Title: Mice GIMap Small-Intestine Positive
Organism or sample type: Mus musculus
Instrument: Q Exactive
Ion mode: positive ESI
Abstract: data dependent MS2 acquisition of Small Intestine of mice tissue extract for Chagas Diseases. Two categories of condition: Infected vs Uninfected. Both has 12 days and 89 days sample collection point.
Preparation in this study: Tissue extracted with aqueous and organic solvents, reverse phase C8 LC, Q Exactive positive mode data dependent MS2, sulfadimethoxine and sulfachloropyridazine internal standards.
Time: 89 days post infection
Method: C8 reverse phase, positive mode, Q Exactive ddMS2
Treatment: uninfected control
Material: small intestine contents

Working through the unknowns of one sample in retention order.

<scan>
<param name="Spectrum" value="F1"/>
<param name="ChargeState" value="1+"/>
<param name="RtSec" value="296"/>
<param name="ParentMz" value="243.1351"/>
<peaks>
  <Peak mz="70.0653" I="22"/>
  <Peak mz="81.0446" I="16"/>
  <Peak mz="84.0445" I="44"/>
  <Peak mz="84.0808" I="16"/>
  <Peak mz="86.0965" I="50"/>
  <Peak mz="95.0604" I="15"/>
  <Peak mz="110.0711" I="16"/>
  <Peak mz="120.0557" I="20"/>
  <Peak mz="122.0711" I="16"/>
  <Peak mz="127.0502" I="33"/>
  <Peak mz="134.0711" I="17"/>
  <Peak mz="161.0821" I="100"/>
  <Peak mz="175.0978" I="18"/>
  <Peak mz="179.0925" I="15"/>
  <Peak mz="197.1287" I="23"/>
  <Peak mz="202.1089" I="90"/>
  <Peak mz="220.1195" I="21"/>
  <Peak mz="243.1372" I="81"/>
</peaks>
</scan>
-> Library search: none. Candidate ion formulas, none certain: C12H15N6+ 0.50. Neutral losses: CH2O2 to 197.1287. By mass alone: 161.0821 C8H9N4+, 134.0711 C7H8N3+, 127.0502 C5H7N2O2+, 122.0711 C6H8N3+, 120.0557 C6H6N3+, 110.0711 C5H8N3+, 95.0604 C5H7N2+, 86.0965 C5H12N+, 84.0808 C5H10N+, 84.0445 C4H6NO+, 81.0446 C4H5N2+, 70.0653 C4H8N+.

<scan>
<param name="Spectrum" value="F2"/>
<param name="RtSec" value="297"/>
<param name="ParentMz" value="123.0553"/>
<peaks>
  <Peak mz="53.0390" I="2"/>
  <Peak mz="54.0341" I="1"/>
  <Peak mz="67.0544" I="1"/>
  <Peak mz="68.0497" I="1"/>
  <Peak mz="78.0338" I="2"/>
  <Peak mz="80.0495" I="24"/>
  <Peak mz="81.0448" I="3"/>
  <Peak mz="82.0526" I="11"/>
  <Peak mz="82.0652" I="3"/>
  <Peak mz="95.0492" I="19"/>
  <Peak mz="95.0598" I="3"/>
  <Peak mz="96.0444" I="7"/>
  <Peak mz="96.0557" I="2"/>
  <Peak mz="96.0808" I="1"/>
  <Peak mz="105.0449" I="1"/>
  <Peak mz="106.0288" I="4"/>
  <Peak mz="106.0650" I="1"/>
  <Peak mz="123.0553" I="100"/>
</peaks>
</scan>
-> [M+H]+ of C6H6N2O, probably Nicotinamide, NC(=O)c1cccnc1. Class: Pyridines and derivatives.
Peaks:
  123.0553 precursor
  106.0288 C6H4NO+ (NH3 lost)
  96.0444 C5H6NO+ (HCN lost)
  95.0598 C5H7N2+ (CO lost)
  81.0448 C4H5N2+ (C2H2O lost)
  80.0495 C5H6N+ (HNCO lost)
  78.0338 C5H4N+ (CH3NO lost)
  68.0497 C4H6N+ (C2HNO lost)
  67.0544 C5H7+ (CN2O lost)
  54.0341 C3H4N+ (C3H3NO lost)
  53.0390 C4H5+ (C2H2N2O lost)
Chance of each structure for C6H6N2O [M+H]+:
  Nicotinamide, NC(=O)c1cccnc1 0.86
  something else 0.14

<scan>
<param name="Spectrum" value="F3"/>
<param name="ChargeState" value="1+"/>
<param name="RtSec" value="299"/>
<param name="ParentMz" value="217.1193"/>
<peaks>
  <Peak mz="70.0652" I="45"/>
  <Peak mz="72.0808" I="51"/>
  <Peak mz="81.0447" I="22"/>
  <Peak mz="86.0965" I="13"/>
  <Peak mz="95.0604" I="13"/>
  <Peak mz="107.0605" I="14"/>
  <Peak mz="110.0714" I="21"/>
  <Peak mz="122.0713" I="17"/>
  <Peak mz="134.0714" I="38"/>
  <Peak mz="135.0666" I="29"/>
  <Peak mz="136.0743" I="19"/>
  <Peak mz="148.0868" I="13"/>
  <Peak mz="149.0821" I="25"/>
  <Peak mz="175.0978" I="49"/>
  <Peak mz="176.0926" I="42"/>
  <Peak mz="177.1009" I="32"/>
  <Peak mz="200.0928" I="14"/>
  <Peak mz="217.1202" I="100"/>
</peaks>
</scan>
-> Tentative composition C10H13N6+.
Peaks:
  217.1202 precursor
  200.0928 C10H10N5+ (NH3 lost)
  177.1009 C8H11N5+•
  176.0926 C8H10N5+ (C2H3N lost)
  175.0978 C9H11N4+ (CH2N2 lost)
  149.0821 C7H9N4+ (C3H4N2 lost)
  148.0868 C8H10N3+ (C2H3N3 lost)
  136.0743 C6H8N4+•
  135.0666 C6H7N4+ (C4H6N2 lost)
  134.0714 C7H8N3+ (C3H5N3 lost)
  122.0713 C6H8N3+ (C4H5N3 lost)
  110.0714 C5H8N3+
  107.0605 C6H7N2+
  95.0604 C5H7N2+
  81.0447 C4H5N2+
  72.0808 C4H10N+
  70.0652 C4H8N+

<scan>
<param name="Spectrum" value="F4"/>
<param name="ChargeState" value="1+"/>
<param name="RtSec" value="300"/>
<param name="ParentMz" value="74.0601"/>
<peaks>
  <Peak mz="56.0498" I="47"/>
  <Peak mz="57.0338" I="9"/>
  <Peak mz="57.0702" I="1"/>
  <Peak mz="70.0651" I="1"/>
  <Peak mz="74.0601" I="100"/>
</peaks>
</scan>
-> [M+H]+ of C3H7NO; best candidate, uncertain: Aminoacetone, CC(=O)CN.
Peaks:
  74.0601 precursor
  57.0338 C3H5O+ (NH3 lost)
  56.0498 C3H6N+ (H2O lost)
Chance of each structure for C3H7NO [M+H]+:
  Aminoacetone, CC(=O)CN 0.52
  something else 0.48

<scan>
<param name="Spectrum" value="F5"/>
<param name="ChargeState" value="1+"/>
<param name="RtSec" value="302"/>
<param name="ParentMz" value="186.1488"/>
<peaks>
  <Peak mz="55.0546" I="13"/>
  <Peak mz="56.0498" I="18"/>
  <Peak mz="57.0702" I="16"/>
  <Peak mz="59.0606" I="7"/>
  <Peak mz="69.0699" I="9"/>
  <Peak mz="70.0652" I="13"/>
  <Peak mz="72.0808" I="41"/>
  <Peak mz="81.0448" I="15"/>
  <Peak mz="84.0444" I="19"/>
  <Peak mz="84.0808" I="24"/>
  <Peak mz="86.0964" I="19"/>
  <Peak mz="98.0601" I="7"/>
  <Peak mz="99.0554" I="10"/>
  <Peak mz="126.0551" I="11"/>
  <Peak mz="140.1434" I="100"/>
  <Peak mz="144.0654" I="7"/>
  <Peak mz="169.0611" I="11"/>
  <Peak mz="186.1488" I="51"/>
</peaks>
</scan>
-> Likely formula C10H19NO2 ([M+H]+, ion C10H20NO2+).
Peaks:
  186.1488 precursor
  140.1434 C9H18N+ (CH2O2 lost)
  98.0601 C5H8NO+ (C5H12O lost)
  86.0964 C5H12N+
  84.0808 C5H10N+
  84.0444 C4H6NO+
  72.0808 C4H10N+
  70.0652 C4H8N+
  69.0699 C5H9+
  57.0702 C4H9+
  56.0498 C3H6N+
  55.0546 C4H7+
Chance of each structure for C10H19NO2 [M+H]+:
  3-methyl-2-(pent-4-enylamino)butanoic acid, C=CCCCNC(C(=O)O)C(C)C 0.06
  2-(cyclopentylamino)-3-methylbutanoic acid, CC(C)C(NC1CCCC1)C(=O)O 0.05
  3-methyl-2-(3-methylbut-2-enylamino)butanoic acid, CC(C)=CCNC(C(=O)O)C(C)C 0.04
  something else 0.85

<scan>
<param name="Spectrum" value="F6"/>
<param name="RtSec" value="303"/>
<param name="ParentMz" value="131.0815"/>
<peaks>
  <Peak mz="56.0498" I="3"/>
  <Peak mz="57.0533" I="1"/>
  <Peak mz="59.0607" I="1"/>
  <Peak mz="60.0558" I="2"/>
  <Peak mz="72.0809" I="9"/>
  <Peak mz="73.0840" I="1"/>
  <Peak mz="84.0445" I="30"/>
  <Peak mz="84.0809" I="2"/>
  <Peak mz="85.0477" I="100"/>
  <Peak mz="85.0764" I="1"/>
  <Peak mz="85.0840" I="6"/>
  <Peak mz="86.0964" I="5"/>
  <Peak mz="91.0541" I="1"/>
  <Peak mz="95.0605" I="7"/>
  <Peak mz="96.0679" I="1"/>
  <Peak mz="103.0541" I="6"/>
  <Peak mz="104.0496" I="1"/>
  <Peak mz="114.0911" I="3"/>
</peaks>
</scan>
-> Likely formula C5H10N2O2 ([M+H]+, ion C5H11N2O2+). Much of the strong signal is not assigned to this ion.

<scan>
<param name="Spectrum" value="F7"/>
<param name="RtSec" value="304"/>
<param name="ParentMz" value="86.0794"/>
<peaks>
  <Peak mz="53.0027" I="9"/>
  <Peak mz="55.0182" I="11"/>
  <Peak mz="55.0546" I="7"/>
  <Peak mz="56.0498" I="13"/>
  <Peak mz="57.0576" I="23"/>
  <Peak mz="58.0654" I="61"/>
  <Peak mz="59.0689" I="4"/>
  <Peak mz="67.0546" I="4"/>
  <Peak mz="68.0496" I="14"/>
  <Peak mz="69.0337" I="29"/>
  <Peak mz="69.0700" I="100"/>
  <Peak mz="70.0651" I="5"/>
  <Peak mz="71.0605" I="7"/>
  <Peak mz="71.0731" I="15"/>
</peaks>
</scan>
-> Tentative composition C4H9N2+. What was isolated is the M+1 isotope of that ion.

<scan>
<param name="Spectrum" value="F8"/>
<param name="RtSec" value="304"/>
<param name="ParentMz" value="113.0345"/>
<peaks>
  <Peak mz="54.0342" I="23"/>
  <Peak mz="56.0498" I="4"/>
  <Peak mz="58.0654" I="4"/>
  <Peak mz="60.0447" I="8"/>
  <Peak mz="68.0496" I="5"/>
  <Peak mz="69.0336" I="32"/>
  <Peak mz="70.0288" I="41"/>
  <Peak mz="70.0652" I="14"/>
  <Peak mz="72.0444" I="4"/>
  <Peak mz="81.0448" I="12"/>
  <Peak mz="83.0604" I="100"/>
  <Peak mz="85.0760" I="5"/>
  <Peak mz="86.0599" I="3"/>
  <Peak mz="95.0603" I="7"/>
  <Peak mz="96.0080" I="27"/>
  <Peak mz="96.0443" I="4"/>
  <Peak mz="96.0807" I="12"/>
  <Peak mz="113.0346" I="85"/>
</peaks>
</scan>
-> The ion is C4H5N2O2+.

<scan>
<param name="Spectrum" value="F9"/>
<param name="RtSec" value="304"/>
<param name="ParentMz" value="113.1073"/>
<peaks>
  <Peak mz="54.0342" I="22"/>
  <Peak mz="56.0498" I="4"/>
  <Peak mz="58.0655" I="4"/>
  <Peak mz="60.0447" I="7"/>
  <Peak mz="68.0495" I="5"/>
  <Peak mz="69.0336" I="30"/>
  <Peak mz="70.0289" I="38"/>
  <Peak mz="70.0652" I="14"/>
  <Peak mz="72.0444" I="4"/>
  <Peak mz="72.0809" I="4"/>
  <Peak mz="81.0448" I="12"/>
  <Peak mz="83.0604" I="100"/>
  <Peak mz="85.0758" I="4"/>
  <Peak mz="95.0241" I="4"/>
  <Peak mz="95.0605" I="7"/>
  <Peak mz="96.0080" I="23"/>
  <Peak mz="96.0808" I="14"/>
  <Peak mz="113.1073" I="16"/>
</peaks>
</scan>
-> Likely formula C6H12N2 ([M+H]+, ion C6H13N2+).
Peaks:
  113.1073 precursor
  96.0808 C6H10N+ (NH3 lost)
  83.0604 C4H7N2+ (C2H6 lost)
  70.0652 C4H8N+ (C2H5N lost)
  68.0495 C4H6N+ (C2H7N lost)
  54.0342 C3H4N+ (C3H9N lost)

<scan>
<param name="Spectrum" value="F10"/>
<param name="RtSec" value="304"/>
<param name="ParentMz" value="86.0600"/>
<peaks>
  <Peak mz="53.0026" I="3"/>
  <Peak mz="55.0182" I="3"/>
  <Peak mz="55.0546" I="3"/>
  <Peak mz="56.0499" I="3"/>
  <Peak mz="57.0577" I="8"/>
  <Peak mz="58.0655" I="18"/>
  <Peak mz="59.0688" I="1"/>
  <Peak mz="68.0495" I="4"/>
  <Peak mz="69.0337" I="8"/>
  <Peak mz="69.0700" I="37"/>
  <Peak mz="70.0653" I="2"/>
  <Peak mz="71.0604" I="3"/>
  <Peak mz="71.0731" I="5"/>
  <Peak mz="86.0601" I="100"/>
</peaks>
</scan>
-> Likely formula C4H7NO ([M+H]+, ion C4H8NO+).

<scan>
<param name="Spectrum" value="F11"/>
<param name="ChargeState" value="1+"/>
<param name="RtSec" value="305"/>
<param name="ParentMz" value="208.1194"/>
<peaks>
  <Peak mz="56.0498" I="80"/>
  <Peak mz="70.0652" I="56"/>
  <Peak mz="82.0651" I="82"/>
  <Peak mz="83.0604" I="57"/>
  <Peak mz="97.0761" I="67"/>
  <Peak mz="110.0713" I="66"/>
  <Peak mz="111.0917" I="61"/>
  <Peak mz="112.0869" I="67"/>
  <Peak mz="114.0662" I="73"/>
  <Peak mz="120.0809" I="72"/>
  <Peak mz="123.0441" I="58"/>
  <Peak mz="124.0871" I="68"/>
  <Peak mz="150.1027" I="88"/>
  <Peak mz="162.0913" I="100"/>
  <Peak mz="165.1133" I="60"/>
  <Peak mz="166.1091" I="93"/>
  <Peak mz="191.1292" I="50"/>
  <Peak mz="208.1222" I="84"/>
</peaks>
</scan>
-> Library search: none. No confident formula. Neutral losses: C2H2O to 166.1091, HNCO to 165.1133. By mass alone: 166.1091 C7H12N5+, 165.1133 C8H13N4+, 150.1027 C8H12N3+, 124.0871 C6H10N3+, 114.0662 C4H8N3O+, 112.0869 C5H10N3+, 111.0917 C6H11N2+, 110.0713 C5H8N3+, 97.0761 C5H9N2+, 83.0604 C4H7N2+, 70.0652 C4H8N+, 56.0498 C3H6N+.

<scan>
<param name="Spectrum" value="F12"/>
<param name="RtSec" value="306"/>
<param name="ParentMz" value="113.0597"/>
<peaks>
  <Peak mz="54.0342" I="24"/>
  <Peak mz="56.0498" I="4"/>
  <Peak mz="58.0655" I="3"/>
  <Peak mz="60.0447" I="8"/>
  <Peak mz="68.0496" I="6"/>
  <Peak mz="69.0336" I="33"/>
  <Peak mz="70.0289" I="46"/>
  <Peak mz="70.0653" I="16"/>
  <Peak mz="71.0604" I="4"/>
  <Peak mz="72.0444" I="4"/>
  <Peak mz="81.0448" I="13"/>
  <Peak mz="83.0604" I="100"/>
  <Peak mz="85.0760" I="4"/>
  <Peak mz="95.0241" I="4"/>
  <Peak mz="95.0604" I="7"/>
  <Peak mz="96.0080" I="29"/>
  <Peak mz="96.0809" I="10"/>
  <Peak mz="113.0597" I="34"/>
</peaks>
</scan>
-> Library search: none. No confident formula. By mass alone: 83.0604 C4H7N2+, 81.0448 C4H5N2+, 70.0289 C3H4NO+, 69.0336 C4H5O+, 68.0496 C4H6N+, 54.0342 C3H4N+.

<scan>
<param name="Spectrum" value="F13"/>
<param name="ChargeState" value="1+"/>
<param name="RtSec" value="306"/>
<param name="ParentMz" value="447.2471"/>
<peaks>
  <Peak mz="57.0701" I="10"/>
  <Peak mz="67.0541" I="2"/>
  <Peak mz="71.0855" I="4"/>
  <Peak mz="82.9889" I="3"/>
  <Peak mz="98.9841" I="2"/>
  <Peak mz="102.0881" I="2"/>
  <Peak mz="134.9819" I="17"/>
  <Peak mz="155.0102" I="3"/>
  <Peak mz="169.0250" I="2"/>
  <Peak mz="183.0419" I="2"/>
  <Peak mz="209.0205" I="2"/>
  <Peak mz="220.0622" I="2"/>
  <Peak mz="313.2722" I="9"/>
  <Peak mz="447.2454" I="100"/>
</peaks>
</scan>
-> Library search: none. No confident formula. By mass alone: 71.0855 C5H11+, 67.0541 C5H7+, 57.0701 C4H9+.

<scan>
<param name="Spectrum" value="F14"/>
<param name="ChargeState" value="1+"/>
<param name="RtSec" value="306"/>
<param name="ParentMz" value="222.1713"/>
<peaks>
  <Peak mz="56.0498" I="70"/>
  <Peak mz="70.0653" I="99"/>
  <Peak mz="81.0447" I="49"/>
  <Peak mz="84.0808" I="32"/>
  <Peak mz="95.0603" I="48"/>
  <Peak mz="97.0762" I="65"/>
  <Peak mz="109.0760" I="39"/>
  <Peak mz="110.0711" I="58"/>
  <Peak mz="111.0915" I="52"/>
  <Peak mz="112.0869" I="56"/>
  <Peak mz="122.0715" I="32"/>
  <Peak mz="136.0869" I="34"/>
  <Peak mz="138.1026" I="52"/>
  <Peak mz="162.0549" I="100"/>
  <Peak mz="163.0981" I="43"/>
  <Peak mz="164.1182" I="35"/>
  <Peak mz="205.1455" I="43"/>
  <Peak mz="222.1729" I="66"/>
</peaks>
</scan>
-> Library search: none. No confident formula. Neutral losses: NH3 to 205.1455, C3H9N to 163.0981. By mass alone: 164.1182 C9H14N3+, 163.0981 C8H11N4+, 138.1026 C7H12N3+, 136.0869 C7H10N3+, 122.0715 C6H8N3+, 112.0869 C5H10N3+, 111.0915 C6H11N2+, 110.0711 C5H8N3+, 109.0760 C6H9N2+, 97.0762 C5H9N2+, 95.0603 C5H7N2+, 81.0447 C4H5N2+.

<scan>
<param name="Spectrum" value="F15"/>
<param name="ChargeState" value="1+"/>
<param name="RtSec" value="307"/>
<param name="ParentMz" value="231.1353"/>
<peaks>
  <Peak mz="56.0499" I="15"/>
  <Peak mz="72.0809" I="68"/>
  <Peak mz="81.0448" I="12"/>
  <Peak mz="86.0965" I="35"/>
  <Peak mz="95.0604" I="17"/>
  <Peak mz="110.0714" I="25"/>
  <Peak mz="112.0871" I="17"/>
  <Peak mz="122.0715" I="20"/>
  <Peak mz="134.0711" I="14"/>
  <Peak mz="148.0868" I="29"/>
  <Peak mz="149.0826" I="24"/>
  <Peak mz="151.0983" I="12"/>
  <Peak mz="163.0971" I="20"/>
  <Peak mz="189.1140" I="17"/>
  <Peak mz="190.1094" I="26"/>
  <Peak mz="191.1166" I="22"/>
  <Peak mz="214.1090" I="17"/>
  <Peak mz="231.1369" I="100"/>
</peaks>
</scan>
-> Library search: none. Candidate ion formulas, none certain: C11H15N6+ 0.72. Under C11H15N6+: assigned ions: 214.1090 C11H12N5+, 190.1094 C9H12N5+, 189.1140 C10H13N4+, 163.0971 C8H11N4+, 151.0983 C7H11N4+, 149.0826 C7H9N4+, 148.0868 C8H10N3+, 134.0711 C7H8N3+, 122.0715 C6H8N3+, 112.0871 C5H10N3+, 110.0714 C5H8N3+, 95.0604 C5H7N2+, 86.0965 C5H12N+, 81.0448 C4H5N2+, 72.0809 C4H10N+, 56.0499 C3H6N+. Neutral losses: NH3 to 214.1090.
